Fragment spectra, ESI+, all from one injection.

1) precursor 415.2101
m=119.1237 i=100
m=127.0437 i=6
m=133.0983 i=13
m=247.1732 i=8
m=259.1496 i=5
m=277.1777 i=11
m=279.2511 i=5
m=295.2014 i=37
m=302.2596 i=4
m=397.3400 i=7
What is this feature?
Ion formula probably C24H31O6+. This scan alone may not settle the call. Some main peaks are unassigned, so the spectrum may be mixed. It comes off at 11.5 min.

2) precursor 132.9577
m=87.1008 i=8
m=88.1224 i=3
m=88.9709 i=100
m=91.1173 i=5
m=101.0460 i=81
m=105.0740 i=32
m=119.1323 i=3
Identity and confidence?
Reads as inorganic or metal-containing ion. This scan alone may not settle the call. It comes off at 11.5 min.

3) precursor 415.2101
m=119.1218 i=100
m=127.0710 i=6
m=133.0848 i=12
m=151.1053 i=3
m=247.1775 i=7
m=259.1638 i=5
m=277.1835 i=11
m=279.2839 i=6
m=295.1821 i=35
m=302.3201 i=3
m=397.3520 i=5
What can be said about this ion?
Ion formula probably C24H31O6+. This scan alone may not settle the call. Some main peaks are unassigned, so the spectrum may be mixed. It comes off at 11.5 min.

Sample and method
MS platform: LTQ Orbitrap Velos (Thermo Scientific)
Sample: run type: pooled QC
Study: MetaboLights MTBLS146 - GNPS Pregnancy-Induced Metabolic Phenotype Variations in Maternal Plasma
Tags: Homo sapiens
